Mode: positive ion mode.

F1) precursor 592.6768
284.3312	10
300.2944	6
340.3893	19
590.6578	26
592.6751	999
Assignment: Composition C41H86N+; not identified further. Retention time: 7.9 min.

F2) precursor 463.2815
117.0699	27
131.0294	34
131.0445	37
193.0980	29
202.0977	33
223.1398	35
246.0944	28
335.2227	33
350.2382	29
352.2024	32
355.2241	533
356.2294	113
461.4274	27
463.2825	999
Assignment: Assigned ions: 355.2241 C21H32NaO3+, 335.2227 C20H31O4+, 117.0699 C9H9+. C28H40NaO4+; most likely C28H40O4 as [M+Na]+. No structure assigned. Estimated probability 0.72. Retention time: 7.8 min.
Possible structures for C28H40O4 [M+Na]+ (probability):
Jiangxienone, CC(C)C(C)C=CC(C)C1CCC2C(=CC(=O)OC3(C)CCC=CC3=O)C(=O)CCC21C: 0.48
none of these: 0.52

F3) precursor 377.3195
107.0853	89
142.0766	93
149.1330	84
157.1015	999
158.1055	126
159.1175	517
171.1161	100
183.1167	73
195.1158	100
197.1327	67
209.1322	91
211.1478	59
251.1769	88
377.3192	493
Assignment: Tentative composition C28H41+. Estimated probability 0.75. Retention time: 8.1 min.

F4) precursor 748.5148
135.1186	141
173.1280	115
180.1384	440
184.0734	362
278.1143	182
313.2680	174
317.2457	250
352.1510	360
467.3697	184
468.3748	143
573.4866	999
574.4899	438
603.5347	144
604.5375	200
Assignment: Tentative composition C39H75NO10P+. Estimated probability 0.55. Retention time: 8.2 min.

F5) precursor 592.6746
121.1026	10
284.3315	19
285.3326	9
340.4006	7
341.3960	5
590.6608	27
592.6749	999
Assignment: C41H86N+; most likely C41H85N as [M+H]+. No structure assigned. Retention time: 8.0 min.

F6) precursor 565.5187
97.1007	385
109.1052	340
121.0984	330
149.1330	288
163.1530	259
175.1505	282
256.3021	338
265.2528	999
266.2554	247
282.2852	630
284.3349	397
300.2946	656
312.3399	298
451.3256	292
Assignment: Fragment formulas: 265.2528 C18H33O+, 97.1007 C7H13+. Composition C36H69O4+; not identified further. Retention time: 7.8 min.

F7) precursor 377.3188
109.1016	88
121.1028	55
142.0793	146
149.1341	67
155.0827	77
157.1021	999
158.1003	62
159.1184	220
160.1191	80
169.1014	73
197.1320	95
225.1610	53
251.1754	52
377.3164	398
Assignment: Tentative composition C28H41+. This scan alone may not settle the call. Estimated probability 0.78. Retention time: 7.9 min.

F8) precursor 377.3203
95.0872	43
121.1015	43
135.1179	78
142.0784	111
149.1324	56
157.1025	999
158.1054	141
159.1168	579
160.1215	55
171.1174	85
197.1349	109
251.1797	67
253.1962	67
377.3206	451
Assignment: Composition C28H41+; not identified further. This scan alone may not settle the call. Retention time: 8.0 min.

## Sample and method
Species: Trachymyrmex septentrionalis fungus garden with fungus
Acquired on: maXis
Study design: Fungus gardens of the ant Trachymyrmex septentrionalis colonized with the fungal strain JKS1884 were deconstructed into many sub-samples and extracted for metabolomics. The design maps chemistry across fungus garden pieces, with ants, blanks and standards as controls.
Run details: strain: JKS1884; method: C18 reverse phase, ESI positive, maXis Q-TOF; extract: dichloromethane-methanol 2:1; material: fungus garden
Title: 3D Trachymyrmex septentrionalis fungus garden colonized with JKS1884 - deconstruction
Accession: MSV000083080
